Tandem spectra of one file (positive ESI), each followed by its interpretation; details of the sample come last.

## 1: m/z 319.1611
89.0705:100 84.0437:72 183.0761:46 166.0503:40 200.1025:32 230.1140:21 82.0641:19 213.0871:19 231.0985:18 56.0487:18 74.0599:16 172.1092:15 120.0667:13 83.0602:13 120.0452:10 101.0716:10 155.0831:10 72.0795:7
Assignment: Tentatively Ala-Gln-Thr, CC(N)C(=O)NC(CCC(N)=O)C(=O)NC(C(=O)O)C(C)O or a related isomer (C12H22N4O6, [M+H]+). Likely class: Polypeptides. Observed at 1.4 min.
Peak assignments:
- 56.0487 = C3H6N+
- 74.0599 = C3H8NO+
- 83.0602 = C4H7N2+
- 84.0437 = C4H6NO+
- 89.0705 = C3H9N2O+
- 101.0716 = C4H9N2O+
- 120.0452 = C7H6NO+
- 166.0503 = C8H8NO3+
- 183.0761 = C8H11N2O3+
- 200.1025 = C8H14N3O3+
- 213.0871 = C9H13N2O4+
- 230.1140 = C9H16N3O4+ loss of C3H7NO2
- 231.0985 = C9H15N2O5+ loss of C3H8N2O
Structure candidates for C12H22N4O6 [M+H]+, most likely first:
- Ala-Gln-Thr, CC(N)C(=O)NC(CCC(N)=O)C(=O)NC(C(=O)O)C(C)O: 0.37
- not listed: 0.63

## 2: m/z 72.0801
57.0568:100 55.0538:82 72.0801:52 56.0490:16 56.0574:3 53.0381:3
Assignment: Ion C4H10N+, likely [M+H]+ of C4H9N; structure open. Observed at 1.4 min.
Peak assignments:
- 55.0538 = C4H7+ loss of NH3
- 56.0490 = C3H6N+ loss of CH4
- 72.0801 = precursor
Structure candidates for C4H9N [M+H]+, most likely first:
- Pyrrolidine, C1CCNC1: 0.32
- cyclopropyl(methanidyl)azanium, [CH2-][NH2+]C1CC1: 0.06
- methanidyl(prop-2-enyl)azanium, C=CC[NH2+][CH2-]: 0.05
- 1-methanidylazetidin-1-ium, [CH2-][NH+]1CCC1: 0.05
- N-methylprop-1-en-2-amine, C=C(C)NC: 0.04
- not listed: 0.48

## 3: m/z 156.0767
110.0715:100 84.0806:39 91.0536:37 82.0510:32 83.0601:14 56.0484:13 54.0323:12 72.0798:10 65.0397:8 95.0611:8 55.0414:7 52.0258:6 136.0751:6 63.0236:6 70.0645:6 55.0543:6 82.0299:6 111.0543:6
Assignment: Ion C6H10N3O2+, likely [M+H]+ of C6H9N3O2; structure open. A better scan would help confirm this. Observed at 1.4 min.
Peak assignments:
- 55.0543 = C4H7+
- 63.0236 = C5H3+ loss of CH7N3O2
- 70.0645 = C4H8N+ loss of C2H2N2O2
- 83.0601 = C4H7N2+ loss of C2H3NO2
- 84.0806 = C5H10N+ loss of CN2O2
- 95.0611 = C5H7N2+ loss of CH3NO2
- 110.0715 = C5H8N3+ loss of CH2O2
Structure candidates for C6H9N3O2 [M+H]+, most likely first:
- histidine, NC(Cc1c[nH]cn1)C(=O)O: 0.32
- 3-Imidazolyl-alanine, NC(Cc1ncc[nH]1)C(=O)O: 0.03
- not listed: 0.65

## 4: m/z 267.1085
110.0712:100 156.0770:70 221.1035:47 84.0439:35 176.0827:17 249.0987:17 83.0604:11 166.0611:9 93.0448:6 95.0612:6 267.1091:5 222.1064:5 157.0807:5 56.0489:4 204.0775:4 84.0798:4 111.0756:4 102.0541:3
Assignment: Tentatively O=C1CCC(C(=O)NC(Cc2cnc[nH]2)C(=O)O)N1 or a related isomer (C11H14N4O4, [M+H]+). Likely class: Carboxylic acids and derivatives. Observed at 1.4 min.
Peak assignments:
- 56.0489 = C3H6N+
- 83.0604 = C4H7N2+
- 84.0439 = C4H6NO+
- 93.0448 = C5H5N2+
- 95.0612 = C5H7N2+
- 110.0712 = C5H8N3+
- 156.0770 = C6H10N3O2+
- 166.0611 = C7H8N3O2+
- 176.0827 = C9H10N3O+ loss of C2H5NO3
- 204.0775 = C10H10N3O2+ loss of CH5NO2
- 221.1035 = C10H13N4O2+ loss of CH2O2
- 249.0987 = C11H13N4O3+ loss of H2O
- 267.1091 = precursor
Structure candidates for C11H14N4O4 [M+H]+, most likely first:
- O=C1CCC(C(=O)NC(Cc2cnc[nH]2)C(=O)O)N1: 0.62
- not listed: 0.38

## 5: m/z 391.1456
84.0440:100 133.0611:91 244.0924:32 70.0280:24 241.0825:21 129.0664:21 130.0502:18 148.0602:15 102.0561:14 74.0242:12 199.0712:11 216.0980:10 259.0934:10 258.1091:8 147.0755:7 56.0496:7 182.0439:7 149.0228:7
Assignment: Tentatively Asp-Gln-Glu, NC(=O)CCC(NC(=O)C(N)CC(=O)O)C(=O)NC(CCC(=O)O)C(=O)O or a related isomer (C14H22N4O9, [M+H]+). Observed at 1.4 min.
Peak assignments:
- 56.0496 = C3H6N+
- 70.0280 = C3H4NO+
- 74.0242 = C2H4NO2+
- 84.0440 = C4H6NO+
- 129.0664 = C5H9N2O2+
- 130.0502 = C5H8NO3+
- 133.0611 = C4H9N2O3+
- 148.0602 = C5H10NO4+
- 149.0228 = C8H5O3+
- 199.0712 = C8H11N2O4+
- 216.0980 = C8H14N3O4+
- 241.0825 = C10H13N2O5+
- 244.0924 = C9H14N3O5+
- 258.1091 = C10H16N3O5+
- 259.0934 = C10H15N2O6+

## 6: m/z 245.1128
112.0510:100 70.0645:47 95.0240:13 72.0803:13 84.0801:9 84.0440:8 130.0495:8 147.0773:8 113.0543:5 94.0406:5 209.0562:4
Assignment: Low-mass fragments fit 130.0495 C5H8NO3+, 95.0240 C4H3N2O+, 84.0801 C5H10N+, 84.0440 C4H6NO+, 72.0803 C4H10N+, 70.0645 C4H8N+. Commonly read as 70.0645 (proline immonium), though other structures fit. Formula: undetermined. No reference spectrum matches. Observed at 1.4 min.

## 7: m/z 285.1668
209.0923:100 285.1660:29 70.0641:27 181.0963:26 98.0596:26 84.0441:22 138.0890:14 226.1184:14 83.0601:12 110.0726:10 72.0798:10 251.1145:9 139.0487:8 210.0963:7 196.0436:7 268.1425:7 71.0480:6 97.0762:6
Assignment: Ion C11H21N6O3+, likely [M+H]+ of C11H20N6O3; structure open. Likely class: Carboxylic acids and derivatives. Observed at 1.5 min.
Peak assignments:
- 83.0601 = C4H7N2+
- 84.0441 = C4H6NO+
- 97.0762 = C5H9N2+
- 98.0596 = C5H8NO+
- 226.1184 = C10H16N3O3+ loss of CH5N3
- 285.1660 = precursor
Structure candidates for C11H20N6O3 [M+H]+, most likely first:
- N=C(N)NCCCC1NC(=O)C(CCC(N)=O)NC1=O (in silico): 0.14
- not listed: 0.86

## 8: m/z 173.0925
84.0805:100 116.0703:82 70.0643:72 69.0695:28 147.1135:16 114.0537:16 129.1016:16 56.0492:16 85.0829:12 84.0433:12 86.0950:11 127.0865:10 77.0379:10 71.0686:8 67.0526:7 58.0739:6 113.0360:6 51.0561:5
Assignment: [M+H]+ of C7H12N2O3; probably Glycyl-L-proline, NCC(=O)N1CCCC1C(=O)O or a near isomer. A better scan would help confirm this. Observed at 1.5 min.
Peak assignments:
- 56.0492 = C3H6N+
- 69.0695 = C5H9+
- 70.0643 = C4H8N+
- 77.0379 = C6H5+ loss of CH8N2O3
- 84.0805 = C5H10N+ loss of C2H3NO3
- 116.0703 = C5H10NO2+ loss of C2H3NO
- 127.0865 = C6H11N2O+ loss of CH2O2
- 129.1016 = C6H13N2O+ loss of CO2
Structure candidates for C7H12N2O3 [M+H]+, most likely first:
- Glycyl-L-proline, NCC(=O)N1CCCC1C(=O)O: 0.81
- not listed: 0.19

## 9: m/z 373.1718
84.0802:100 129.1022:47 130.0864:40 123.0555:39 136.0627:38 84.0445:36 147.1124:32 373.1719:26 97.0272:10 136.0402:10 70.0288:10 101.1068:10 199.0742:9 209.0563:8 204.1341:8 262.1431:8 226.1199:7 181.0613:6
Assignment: Tentatively PyroGlu-Asp-Lys, NCCCCC(NC(=O)C(CC(=O)O)NC(=O)C1CCC(=O)N1)C(=O)O or a related isomer (C15H24N4O7, [M+H]+). Observed at 1.5 min.
Peak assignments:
- 70.0288 = C3H4NO+
- 84.0445 = C4H6NO+
- 84.0802 = C5H10N+
- 97.0272 = C3H3N3O+•
- 101.1068 = C5H13N2+
- 123.0555 = C6H7N2O+
- 129.1022 = C6H13N2O+
- 130.0864 = C6H12NO2+
- 136.0402 = C7H6NO2+
- 136.0627 = C7H8N2O+•
- 147.1124 = C6H15N2O2+
- 181.0613 = C8H9N2O3+
- 204.1341 = C8H18N3O3+
- 209.0563 = C9H9N2O4+
- 373.1719 = precursor
Structure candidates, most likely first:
- PyroGlu-Asp-Lys, NCCCCC(NC(=O)C(CC(=O)O)NC(=O)C1CCC(=O)N1)C(=O)O as [M+H]+: 0.33
- Glu-Asp-Lys, NCCCCC(NC(=O)C(CC(=O)O)NC(=O)C(N)CCC(=O)O)C(=O)O as [M+H-H2O]+: 0.03
- not listed: 0.64

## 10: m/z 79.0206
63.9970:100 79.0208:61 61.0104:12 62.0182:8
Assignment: [M+H]+ of C2H6OS, probably Dimethyl sulfoxide, C[S+](C)[O-]. Observed at 1.5 min.
Peak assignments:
- 61.0104 = C2H5S+ loss of H2O
- 79.0208 = precursor
Structure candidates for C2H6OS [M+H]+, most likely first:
- Dimethyl sulfoxide, C[S+](C)[O-]: 0.78
- not listed: 0.22

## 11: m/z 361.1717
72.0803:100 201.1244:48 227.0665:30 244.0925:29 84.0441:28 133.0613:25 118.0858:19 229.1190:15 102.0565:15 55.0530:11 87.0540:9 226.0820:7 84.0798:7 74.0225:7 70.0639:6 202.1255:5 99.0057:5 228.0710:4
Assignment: Tentatively Val-Glu-Asn, CC(C)C(N)C(=O)NC(CCC(=O)O)C(=O)NC(CC(N)=O)C(=O)O or a related isomer (C14H24N4O7, [M+H]+). Observed at 1.5 min.
Peak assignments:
- 72.0803 = C4H10N+
- 84.0441 = C4H6NO+
- 118.0858 = C5H12NO2+
- 133.0613 = C4H9N2O3+
- 201.1244 = C9H17N2O3+
- 226.0820 = C9H12N3O4+
- 227.0665 = C9H11N2O5+
- 229.1190 = C10H17N2O4+
- 244.0925 = C9H14N3O5+
Structure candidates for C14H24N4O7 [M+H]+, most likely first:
- Val-Glu-Asn, CC(C)C(N)C(=O)NC(CCC(=O)O)C(=O)NC(CC(N)=O)C(=O)O: 0.15
- not listed: 0.85

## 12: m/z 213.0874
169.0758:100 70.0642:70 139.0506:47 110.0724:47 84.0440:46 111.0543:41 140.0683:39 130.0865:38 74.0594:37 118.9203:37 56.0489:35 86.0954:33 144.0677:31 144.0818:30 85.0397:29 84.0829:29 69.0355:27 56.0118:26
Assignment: Tentative composition C9H13N2O4+. A better scan would help confirm this. Observed at 1.5 min.

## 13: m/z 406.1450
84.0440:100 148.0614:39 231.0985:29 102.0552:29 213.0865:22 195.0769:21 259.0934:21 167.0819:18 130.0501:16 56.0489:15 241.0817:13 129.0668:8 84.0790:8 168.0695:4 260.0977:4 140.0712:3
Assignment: Tentatively H-Glu-Glu-Glu-OH, NC(CCC(=O)O)C(=O)NC(CCC(=O)O)C(=O)NC(CCC(=O)O)C(=O)O or a related isomer (C15H23N3O10, [M+H]+). Observed at 1.5 min.
Peak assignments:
- 56.0489 = C3H6N+
- 84.0440 = C4H6NO+
- 102.0552 = C4H8NO2+
- 129.0668 = C5H9N2O2+
- 130.0501 = C5H8NO3+
- 148.0614 = C5H10NO4+
- 167.0819 = C8H11N2O2+
- 195.0769 = C9H11N2O3+
- 213.0865 = C9H13N2O4+
- 231.0985 = C9H15N2O5+
- 241.0817 = C10H13N2O5+
- 259.0934 = C10H15N2O6+
Structure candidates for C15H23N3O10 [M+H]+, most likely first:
- H-Glu-Glu-Glu-OH, NC(CCC(=O)O)C(=O)NC(CCC(=O)O)C(=O)NC(CCC(=O)O)C(=O)O: 0.69
- not listed: 0.31

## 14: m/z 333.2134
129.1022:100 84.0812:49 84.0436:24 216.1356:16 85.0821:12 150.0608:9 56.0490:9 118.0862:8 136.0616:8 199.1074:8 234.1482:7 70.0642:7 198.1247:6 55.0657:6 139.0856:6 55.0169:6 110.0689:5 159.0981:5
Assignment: Ion C14H29N4O5+, likely [M+H]+ of C14H28N4O5; structure open. Likely class: Polypeptides. A better scan would help confirm this. Observed at 1.5 min.
Peak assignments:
- 56.0490 = C3H6N+
- 84.0436 = C4H6NO+
- 84.0812 = C5H10N+
- 118.0862 = C5H12NO2+
- 129.1022 = C6H13N2O+
- 198.1247 = C9H16N3O2+
- 199.1074 = C9H15N2O3+
Structure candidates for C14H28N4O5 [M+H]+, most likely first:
- Ser-Lys-Val, CC(C)C(NC(=O)C(CCCCN)NC(=O)C(N)CO)C(=O)O: 0.30
- not listed: 0.70

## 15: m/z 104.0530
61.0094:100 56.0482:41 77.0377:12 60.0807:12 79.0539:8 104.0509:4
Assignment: The ion is C4H10NS+. A better scan would help confirm this. Observed at 1.5 min.

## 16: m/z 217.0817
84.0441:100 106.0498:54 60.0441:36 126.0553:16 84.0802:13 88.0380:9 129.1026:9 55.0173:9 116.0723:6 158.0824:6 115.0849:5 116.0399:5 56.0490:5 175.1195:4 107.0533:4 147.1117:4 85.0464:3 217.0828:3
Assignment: Tentatively O=C1CCC(C(=O)NC(CO)C(=O)O)N1 or a related isomer (C8H12N2O5, [M+H]+). Likely class: Carboxylic acids and derivatives. Observed at 1.6 min.
Peak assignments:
- 55.0173 = C3H3O+
- 56.0490 = C3H6N+
- 60.0441 = C2H6NO+
- 84.0441 = C4H6NO+
- 84.0802 = C5H10N+
- 106.0498 = C3H8NO3+
- 126.0553 = C6H8NO2+ loss of C2H5NO3
- 129.1026 = C6H13N2O+ loss of C2O4
- 217.0828 = precursor
Structure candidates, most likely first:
- O=C1CCC(C(=O)NC(CO)C(=O)O)N1 as [M+H]+: 0.54
- H-glu-ser-oh, NC(CCC(=O)O)C(=O)NC(CO)C(=O)O as [M+H-H2O]+: 0.09
- not listed: 0.37

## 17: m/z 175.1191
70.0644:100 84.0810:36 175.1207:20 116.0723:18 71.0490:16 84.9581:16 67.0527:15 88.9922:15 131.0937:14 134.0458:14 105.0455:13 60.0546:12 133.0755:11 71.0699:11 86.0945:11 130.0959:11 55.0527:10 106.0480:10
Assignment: Tentatively Arginine, NC(N)=NCCCC(N)C(=O)O (C6H14N4O2, [M+H]+). Observed at 1.6 min.

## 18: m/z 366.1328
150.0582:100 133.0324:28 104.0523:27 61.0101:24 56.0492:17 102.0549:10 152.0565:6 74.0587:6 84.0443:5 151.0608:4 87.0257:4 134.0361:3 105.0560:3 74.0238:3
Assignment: Tentatively Ser-Glu-Met, CSCCC(NC(=O)C(CCC(=O)O)NC(=O)C(N)CO)C(=O)O or a related isomer (C13H23N3O7S, [M+H]+). Observed at 1.6 min.
Peak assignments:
- 56.0492 = C3H6N+
- 61.0101 = C2H5S+
- 84.0443 = C4H6NO+
- 102.0549 = C4H8NO2+
- 104.0523 = C4H10NS+
- 133.0324 = C5H9O2S+
- 150.0582 = C5H12NO2S+

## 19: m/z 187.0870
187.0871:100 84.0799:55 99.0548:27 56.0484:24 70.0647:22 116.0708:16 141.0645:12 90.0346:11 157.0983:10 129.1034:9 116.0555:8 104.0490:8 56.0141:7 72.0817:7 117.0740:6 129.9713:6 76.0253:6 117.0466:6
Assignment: Low-mass fragments fit 104.0490 C7H6N+, 90.0346 C6H4N+. Formula: undetermined. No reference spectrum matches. Observed at 1.6 min.

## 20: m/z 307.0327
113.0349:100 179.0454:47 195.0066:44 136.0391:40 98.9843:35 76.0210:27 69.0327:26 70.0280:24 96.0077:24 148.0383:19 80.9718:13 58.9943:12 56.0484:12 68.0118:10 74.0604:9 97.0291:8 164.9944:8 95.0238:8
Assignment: Ion C9H12N2O8P+, likely [M+H]+ of C9H11N2O8P; structure open. Observed at 1.6 min.
Peak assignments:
- 69.0327 = C4H5O+
- 70.0280 = C3H4NO+
- 74.0604 = C3H8NO+
- 95.0238 = C4H3N2O+
- 96.0077 = C4H2NO2+
- 97.0291 = C5H5O2+
- 98.9843 = H4O4P+
- 113.0349 = C4H5N2O2+
- 136.0391 = C7H6NO2+
- 164.9944 = C4H6O5P+
- 179.0454 = C8H7N2O3+

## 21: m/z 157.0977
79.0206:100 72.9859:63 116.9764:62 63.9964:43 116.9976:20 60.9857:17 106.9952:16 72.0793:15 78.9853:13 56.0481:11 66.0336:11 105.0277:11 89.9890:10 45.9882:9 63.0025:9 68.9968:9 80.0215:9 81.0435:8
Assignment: Tentative composition C7H13N2O2+. A better scan would help confirm this. Much of the strong signal is not assigned to this ion. Observed at 1.6 min.

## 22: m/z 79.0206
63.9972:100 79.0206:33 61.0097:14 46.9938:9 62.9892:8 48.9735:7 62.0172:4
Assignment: [M+H]+ of C2H6OS, probably Dimethyl sulfoxide, C[S+](C)[O-]. Observed at 1.7 min.
Peak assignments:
- 48.9735 = HOS+ loss of C2H6
- 62.9892 = CH3OS+ loss of CH4
- 79.0206 = precursor
Structure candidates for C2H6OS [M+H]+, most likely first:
- Dimethyl sulfoxide, C[S+](C)[O-]: 0.78
- not listed: 0.22

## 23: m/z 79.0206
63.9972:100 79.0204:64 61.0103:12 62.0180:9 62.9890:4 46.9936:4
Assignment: [M+H]+ of C2H6OS, probably Dimethyl sulfoxide, C[S+](C)[O-]. Observed at 1.7 min.
Peak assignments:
- 61.0103 = C2H5S+ loss of H2O
- 62.9890 = CH3OS+ loss of CH4
- 79.0204 = precursor
Structure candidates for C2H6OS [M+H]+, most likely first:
- Dimethyl sulfoxide, C[S+](C)[O-]: 0.78
- not listed: 0.22

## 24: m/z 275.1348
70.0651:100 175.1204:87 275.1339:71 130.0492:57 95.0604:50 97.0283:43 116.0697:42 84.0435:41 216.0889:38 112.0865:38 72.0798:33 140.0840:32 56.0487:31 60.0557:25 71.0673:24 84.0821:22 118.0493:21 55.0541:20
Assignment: Tentatively 5-carbamimidamido-2-(3-carboxypropanoylamino)pentanoic acid, NC(N)=NCCCC(NC(=O)CCC(=O)O)C(=O)O or a related isomer (C10H18N4O5, [M+H]+). Likely class: Carboxylic acids and derivatives. Observed at 1.7 min.
Peak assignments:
- 55.0541 = C4H7+
- 56.0487 = C3H6N+
- 70.0651 = C4H8N+
- 84.0435 = C4H6NO+
- 95.0604 = C5H7N2+
- 97.0283 = C5H5O2+
- 112.0865 = C5H10N3+
- 118.0493 = C4H8NO3+
- 130.0492 = C5H8NO3+
- 275.1339 = precursor

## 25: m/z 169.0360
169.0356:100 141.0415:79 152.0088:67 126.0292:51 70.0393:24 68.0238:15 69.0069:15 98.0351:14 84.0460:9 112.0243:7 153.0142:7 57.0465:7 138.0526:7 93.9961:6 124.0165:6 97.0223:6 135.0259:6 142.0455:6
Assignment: Tentatively Uric acid, O=c1[nH]c(=O)c2[nH]c(O)nc2[nH]1 (C5H4N4O3, [M+H]+). Observed at 1.8 min.
Peak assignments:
- 98.0351 = C3H4N3O+ loss of C2HNO2
- 126.0292 = C4H4N3O2+ loss of HNCO
- 141.0415 = C4H5N4O2+ loss of CO
- 169.0356 = precursor
Structure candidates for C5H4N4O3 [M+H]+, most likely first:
- Uric acid, O=c1[nH]c(=O)c2[nH]c(O)nc2[nH]1: 0.61
- not listed: 0.39

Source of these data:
Sample origin: Pseudomonas aeruginosa
Mass spectrometer: timsTOF Pro
Run details: medium: LB medium; time: grown to OD600 about 2; extract: methanol; method: reversed-phase C18 LC-MS, ESI positive, timsTOF Pro; material: bacterial cell pellet; strain: isolate F1959
Data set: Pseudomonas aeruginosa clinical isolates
Keywords: Pseudomonas aeruginosa
